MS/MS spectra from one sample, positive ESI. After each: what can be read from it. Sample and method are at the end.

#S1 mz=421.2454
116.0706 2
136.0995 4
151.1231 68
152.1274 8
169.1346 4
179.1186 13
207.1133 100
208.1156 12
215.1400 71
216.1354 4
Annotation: Likely formula C21H32N4O5 ([M+H]+, ion C21H33N4O5+). Class: Carboxylic acids and derivatives. RT = 2.9 min.
Annotated peaks: 215.1400: C10H19N2O3+; 207.1133: C11H15N2O2+; 179.1186: C10H15N2O+; 169.1346: C9H17N2O+; 151.1231: C9H15N2+

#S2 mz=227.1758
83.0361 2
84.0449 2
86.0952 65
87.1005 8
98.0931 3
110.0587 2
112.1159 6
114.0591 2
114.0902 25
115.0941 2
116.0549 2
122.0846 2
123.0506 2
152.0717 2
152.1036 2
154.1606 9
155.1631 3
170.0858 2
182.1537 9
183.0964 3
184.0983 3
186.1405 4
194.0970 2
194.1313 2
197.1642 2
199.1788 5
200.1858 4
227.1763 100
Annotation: Composition C12H23N2O2+; not identified further. Class: Carboxylic acids and derivatives. A better scan would help confirm this. RT = 2.8 min.
Annotated peaks: 227.1763: C12H23N2O2+ precursor; 199.1788: C11H23N2O+ (loss of CO); 182.1537: C11H20NO+ (loss of CH3NO); 114.0902: C6H12NO+; 86.0952: C5H12N+
Possible structures (probability): Leucylleucine, CC(C)CC(N)C(=O)NC(CC(C)C)C(=O)O as [M+H-H2O]+, p=21%; Cyclo(L-leucyl-leucyl), CC(C)CC1NC(=O)C(CC(C)C)NC1=O as [M+H]+, p=5%; Cyclo-(Leu-Ile), CCC(C)C1N=C(O)C(CC(C)C)N=C1O as [M+H]+, p=5%; not listed, p=69%

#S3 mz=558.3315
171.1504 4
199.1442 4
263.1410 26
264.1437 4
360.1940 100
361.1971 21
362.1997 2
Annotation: [M+H]+ of C29H43N5O6; probably CC(C)C(N)C(=O)NC(C(=O)N1CCCC1C(=O)N1CCCC1C(=O)NC(Cc1ccccc1)C(=O)O)C(C)C or a near isomer. Class: Polypeptides. RT = 2.6 min.
Annotated peaks: 360.1940: C19H26N3O4+
Possible structures for C29H43N5O6 [M+H]+ (probability): CC(C)C(N)C(=O)NC(C(=O)N1CCCC1C(=O)N1CCCC1C(=O)NC(Cc1ccccc1)C(=O)O)C(C)C, p=78%; not listed, p=22%

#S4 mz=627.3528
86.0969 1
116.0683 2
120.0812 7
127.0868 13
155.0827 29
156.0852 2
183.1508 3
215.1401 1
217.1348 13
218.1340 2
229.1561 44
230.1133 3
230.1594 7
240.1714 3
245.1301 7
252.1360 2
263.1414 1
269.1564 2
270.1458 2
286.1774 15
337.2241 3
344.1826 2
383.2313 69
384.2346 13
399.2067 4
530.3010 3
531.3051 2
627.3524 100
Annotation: [M+H]+ of C32H46N6O7; probably Isoleucine, L-prolyl-phenylalanyl-prolylglycyl-prolyl-, CCC(C)C(NC(=O)C1CCCN1C(=O)CNC(=O)C1CCCN1C(=O)C(Cc1ccccc1)NC(=O)C1CCCN1)C(=O)O or a near isomer. Class: Polypeptides. RT = 2.7 min.
Annotated peaks: 627.3524: C32H47N6O7+ precursor; 530.3010: C27H40N5O6+ (loss of C5H7NO); 230.1133: C9H16N3O4+; 217.1348: C13H17N2O+; 183.1508: C10H19N2O+; 155.0827: C7H11N2O2+; 127.0868: C6H11N2O+; 120.0812: C8H10N+
Possible structures for C32H46N6O7 [M+H]+ (probability): Isoleucine, L-prolyl-phenylalanyl-prolylglycyl-prolyl-, CCC(C)C(NC(=O)C1CCCN1C(=O)CNC(=O)C1CCCN1C(=O)C(Cc1ccccc1)NC(=O)C1CCCN1)C(=O)O, p=71%; CC(C)CC(NC(=O)C1CCCN1C(=O)CNC(=O)C1CCCN1C(=O)C(Cc1ccccc1)NC(=O)C1CCCN1)C(=O)O (in silico), p=3%; not listed, p=26%

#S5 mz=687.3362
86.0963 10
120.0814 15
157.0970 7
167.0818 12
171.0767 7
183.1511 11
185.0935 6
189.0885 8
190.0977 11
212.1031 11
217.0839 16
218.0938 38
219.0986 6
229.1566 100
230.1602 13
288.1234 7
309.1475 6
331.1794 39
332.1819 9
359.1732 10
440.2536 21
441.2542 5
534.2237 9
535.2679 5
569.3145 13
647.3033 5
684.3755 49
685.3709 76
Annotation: By mass alone: 120.0814 C8H10N+, 86.0963 C5H12N+. No formula scored well. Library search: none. RT = 2.7 min

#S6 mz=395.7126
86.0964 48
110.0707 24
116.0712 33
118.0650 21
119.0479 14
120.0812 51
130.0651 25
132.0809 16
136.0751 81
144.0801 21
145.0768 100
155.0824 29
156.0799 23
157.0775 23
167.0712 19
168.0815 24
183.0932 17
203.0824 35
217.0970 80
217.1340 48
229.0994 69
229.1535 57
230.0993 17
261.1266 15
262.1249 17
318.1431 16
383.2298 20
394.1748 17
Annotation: By mass alone: 132.0809 C9H10N+, 130.0651 C9H8N+, 120.0812 C8H10N+, 116.0712 C5H10NO2+, 86.0964 C5H12N+. No formula scored well. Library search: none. RT = 2.7 min

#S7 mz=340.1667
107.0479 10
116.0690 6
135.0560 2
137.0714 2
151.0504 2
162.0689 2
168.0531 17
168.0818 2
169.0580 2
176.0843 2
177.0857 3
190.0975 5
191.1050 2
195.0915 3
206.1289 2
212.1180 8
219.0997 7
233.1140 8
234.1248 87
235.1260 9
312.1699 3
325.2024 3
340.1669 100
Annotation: Tentative composition C19H22N3O3+. RT = 2.9 min.
Annotated peaks: 340.1669: C19H22N3O3+ precursor; 212.1180: C13H14N3+; 190.0975: C10H12N3O+; 116.0690: C5H10NO2+

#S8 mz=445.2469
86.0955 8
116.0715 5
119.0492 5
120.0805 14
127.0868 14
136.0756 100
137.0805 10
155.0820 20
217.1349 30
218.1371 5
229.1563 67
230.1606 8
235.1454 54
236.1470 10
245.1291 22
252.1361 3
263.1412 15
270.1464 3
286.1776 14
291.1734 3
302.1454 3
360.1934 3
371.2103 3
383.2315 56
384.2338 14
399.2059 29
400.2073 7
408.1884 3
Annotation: Losses from the precursor: C2H6O to 399.2059. By mass alone: 86.0955 C5H12N+. No formula scored well. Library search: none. RT = 2.8 min

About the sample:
Study organism: Escherichia coli
Mass spectrometer: maXis 4G
Sample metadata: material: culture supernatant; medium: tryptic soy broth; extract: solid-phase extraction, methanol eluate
Study: AMG Bloom Attack
